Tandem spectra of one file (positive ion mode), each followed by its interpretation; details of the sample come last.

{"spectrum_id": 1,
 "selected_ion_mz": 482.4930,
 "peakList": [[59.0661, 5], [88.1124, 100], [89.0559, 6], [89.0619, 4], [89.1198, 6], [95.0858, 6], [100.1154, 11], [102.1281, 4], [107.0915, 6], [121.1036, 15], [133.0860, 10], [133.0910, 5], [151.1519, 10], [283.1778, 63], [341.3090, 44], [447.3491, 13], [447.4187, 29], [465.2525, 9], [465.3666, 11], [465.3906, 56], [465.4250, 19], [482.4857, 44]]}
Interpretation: Low-mass fragments fit 95.0858 C7H11+, 88.1124 C5H14N+. No confident formula. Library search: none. RT = 228 s

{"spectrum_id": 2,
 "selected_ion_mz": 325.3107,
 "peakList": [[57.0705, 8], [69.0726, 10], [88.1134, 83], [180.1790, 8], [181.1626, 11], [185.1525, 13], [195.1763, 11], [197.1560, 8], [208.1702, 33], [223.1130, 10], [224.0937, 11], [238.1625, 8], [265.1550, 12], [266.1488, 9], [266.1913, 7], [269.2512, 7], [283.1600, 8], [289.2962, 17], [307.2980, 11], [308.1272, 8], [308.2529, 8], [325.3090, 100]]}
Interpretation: Best ion formula, uncertain: C21H41O2+. RT = 219 s

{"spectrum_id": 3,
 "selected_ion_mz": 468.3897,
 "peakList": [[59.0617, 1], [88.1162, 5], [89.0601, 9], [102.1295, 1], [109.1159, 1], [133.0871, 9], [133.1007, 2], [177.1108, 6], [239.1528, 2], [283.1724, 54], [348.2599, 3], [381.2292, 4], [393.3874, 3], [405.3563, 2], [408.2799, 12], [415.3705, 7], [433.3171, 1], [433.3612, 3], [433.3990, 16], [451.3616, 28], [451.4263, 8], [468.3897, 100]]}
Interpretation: Best ion formula, uncertain: C24H54NO7+. The call may need more than this one scan. RT = 208 s

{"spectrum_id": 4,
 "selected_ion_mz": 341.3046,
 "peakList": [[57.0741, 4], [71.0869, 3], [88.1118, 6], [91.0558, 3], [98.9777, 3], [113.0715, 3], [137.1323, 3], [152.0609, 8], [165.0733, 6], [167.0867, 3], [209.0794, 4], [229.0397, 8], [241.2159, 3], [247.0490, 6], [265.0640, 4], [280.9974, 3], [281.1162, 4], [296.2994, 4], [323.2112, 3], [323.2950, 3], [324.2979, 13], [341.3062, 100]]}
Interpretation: Best ion formula, uncertain: C21H41O3+. A better scan would help confirm this. RT = 212 s

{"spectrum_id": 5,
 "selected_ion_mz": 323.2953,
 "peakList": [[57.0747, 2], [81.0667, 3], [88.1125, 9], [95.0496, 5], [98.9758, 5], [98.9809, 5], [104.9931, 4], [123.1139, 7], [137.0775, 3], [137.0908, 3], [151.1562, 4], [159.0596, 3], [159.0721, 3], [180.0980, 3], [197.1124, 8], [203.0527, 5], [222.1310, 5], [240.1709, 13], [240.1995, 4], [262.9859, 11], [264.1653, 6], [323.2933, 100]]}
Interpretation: Low-mass fragments fit 88.1125 C5H14N+. No confident formula. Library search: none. RT = 206 s

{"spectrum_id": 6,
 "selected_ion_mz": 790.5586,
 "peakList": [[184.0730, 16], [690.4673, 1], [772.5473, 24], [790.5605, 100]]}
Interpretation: Best ion formula, uncertain: C42H81NO10P+. Likely class: Glycerophospholipids. (p = 0.90). RT = 213 s.
Peaks: 790.5605 precursor; 772.5473 C42H79NO9P+ loss of H2O; 184.0730 C5H15NO4P+

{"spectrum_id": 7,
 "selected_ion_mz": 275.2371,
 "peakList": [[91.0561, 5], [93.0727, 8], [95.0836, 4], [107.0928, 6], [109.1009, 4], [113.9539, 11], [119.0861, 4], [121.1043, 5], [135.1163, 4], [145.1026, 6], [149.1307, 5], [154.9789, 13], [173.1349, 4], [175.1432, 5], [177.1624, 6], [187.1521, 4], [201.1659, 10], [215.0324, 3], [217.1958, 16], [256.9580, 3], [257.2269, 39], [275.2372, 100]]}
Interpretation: Best ion formula, uncertain: C19H31O+. RT = 209 s

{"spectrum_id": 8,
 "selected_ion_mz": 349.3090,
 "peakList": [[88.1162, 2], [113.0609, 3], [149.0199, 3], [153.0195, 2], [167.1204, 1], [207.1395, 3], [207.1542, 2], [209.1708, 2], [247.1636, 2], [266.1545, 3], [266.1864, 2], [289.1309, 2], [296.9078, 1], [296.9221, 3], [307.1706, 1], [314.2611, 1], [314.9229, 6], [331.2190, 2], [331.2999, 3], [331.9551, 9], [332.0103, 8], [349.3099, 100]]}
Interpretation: Precursor loses H2O to 331.2999. Low-mass fragments fit 113.0609 C6H9O2+. No confident formula. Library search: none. RT = 202 s

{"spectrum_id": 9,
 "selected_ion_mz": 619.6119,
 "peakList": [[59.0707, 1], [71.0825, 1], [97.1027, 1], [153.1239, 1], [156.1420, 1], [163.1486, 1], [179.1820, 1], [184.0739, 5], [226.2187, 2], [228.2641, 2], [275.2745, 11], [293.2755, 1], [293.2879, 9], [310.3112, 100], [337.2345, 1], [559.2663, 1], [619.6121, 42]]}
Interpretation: Best ion formula, uncertain: C40H79N2O2+. Another ion of the same compound would help confirm this. (p = 0.61). RT = 216 s.
Peaks: 619.6121 precursor; 310.3112 C20H40NO+; 275.2745 C20H35+

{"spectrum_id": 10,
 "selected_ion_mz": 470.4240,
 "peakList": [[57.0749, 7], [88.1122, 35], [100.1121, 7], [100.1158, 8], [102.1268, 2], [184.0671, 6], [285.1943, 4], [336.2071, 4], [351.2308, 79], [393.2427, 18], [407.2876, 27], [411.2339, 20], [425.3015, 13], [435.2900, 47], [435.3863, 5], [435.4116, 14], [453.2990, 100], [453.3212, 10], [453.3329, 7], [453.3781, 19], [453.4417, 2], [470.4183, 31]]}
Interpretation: Low-mass fragments fit 100.1121 C6H14N+, 88.1122 C5H14N+. No confident formula. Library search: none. RT = 220 s

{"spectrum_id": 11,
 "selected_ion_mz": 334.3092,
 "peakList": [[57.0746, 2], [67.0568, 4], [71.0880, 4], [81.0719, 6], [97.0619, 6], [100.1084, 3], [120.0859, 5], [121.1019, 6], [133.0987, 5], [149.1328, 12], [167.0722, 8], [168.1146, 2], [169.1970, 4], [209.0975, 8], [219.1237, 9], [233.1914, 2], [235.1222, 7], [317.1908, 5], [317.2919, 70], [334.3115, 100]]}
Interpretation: Low-mass fragments fit 149.1328 C11H17+, 121.1019 C9H13+. No confident formula. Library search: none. RT = 199 s

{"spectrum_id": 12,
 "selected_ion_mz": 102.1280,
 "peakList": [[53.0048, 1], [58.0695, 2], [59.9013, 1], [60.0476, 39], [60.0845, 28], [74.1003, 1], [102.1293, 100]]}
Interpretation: Best ion formula, uncertain: C6H16N+. RT = 198 s

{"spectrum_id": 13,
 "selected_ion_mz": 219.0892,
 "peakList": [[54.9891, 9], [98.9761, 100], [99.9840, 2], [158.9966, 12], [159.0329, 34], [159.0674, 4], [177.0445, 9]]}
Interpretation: Likely metal adduct ion. (p = 0.71). RT = 209 s

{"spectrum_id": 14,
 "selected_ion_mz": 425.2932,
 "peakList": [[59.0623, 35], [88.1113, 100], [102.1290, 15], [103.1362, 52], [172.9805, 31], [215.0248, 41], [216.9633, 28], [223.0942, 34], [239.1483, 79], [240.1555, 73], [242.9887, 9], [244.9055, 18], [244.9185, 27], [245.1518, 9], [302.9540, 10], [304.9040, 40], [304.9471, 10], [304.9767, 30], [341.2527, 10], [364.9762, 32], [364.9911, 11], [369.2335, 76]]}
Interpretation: Low-mass fragments fit 102.1290 C6H16N+, 88.1113 C5H14N+. No confident formula. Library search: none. RT = 202 s

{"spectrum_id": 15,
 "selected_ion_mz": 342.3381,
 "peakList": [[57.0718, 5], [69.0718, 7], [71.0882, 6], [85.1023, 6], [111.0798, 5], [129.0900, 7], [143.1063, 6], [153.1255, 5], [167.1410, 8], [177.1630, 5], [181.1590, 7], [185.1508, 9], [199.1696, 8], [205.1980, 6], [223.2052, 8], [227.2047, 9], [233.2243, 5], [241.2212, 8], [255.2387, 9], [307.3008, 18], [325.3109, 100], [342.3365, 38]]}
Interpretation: Best ion formula, uncertain: C21H44NO2+. (p = 0.80). RT = 220 s.
Peaks: 342.3365 precursor; 325.3109 C21H41O2+ loss of NH3; 307.3008 C21H39O+ loss of H2O + NH3; 199.1696 C12H23O2+ loss of C9H21N; 181.1590 C12H21O+ loss of C9H23NO; 177.1630 C13H21+ loss of C8H23NO2; 143.1063 C8H15O2+ loss of C13H29N; 111.0798 C7H11O+; 85.1023 C6H13+

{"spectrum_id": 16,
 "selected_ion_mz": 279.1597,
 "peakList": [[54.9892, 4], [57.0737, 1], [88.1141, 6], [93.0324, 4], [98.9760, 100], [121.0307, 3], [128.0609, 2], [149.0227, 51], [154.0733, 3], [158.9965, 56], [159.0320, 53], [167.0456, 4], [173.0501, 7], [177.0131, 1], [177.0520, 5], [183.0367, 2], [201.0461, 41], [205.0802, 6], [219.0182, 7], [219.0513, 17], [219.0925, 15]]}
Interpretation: Best ion formula, uncertain: C16H23O4+. Possibly formed in the source. Much of the strong signal is not assigned to this ion. RT = 227 s

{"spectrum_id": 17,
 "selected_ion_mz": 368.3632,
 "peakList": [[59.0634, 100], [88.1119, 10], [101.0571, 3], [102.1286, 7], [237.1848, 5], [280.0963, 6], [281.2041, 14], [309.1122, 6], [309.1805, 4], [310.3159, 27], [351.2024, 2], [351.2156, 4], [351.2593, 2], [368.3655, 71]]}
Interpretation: Low-mass fragments fit 102.1286 C6H16N+, 88.1119 C5H14N+. No confident formula. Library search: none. RT = 216 s

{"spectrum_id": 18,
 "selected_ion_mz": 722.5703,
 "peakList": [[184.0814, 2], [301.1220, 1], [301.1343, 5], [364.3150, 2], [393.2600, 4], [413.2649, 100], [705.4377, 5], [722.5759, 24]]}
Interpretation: Candidate ion formulas, none certain: C39H81NO8P+ (score 0.68, explains 89%). Top candidate: [M+H]+ of C39H80NO8P. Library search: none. RT = 218 s

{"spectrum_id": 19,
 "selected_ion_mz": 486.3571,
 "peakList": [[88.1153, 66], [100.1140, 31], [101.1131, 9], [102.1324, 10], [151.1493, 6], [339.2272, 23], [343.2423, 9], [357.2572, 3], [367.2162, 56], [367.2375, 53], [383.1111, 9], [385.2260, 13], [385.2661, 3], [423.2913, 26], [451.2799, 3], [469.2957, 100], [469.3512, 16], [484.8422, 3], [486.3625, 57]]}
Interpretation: Best ion formula, uncertain: C28H49NNaO4+. Another ion of the same compound would help confirm this. RT = 203 s

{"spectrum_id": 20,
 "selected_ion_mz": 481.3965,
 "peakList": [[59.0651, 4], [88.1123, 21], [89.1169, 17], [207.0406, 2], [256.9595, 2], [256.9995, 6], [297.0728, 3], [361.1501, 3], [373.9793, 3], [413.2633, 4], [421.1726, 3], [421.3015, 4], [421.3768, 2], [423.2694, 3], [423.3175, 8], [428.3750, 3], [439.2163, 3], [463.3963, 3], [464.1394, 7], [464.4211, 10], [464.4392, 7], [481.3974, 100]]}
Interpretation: Low-mass fragments fit 88.1123 C5H14N+. No confident formula. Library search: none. RT = 224 s

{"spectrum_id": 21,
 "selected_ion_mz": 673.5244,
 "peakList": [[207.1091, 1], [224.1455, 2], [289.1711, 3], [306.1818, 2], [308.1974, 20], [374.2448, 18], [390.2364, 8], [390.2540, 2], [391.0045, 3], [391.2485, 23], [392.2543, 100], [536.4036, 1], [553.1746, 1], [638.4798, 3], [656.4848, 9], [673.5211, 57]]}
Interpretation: Candidate ion formulas, none certain: C35H75N2NaO6P+ (score 0.15, explains 94%). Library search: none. RT = 218 s

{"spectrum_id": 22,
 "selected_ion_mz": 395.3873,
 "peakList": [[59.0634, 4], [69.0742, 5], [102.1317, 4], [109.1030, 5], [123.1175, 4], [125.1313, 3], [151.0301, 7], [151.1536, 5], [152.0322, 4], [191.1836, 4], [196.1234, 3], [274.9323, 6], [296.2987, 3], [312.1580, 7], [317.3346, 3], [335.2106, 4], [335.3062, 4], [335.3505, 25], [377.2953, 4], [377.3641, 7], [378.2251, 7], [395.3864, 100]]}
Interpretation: Best ion formula, uncertain: C26H51O2+. A better scan would help confirm this. RT = 222 s

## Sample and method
Source: Mus musculus
Sample metadata: material: plasma; health: diabetic; enos background: +/+; genotype: db/db
Dataset: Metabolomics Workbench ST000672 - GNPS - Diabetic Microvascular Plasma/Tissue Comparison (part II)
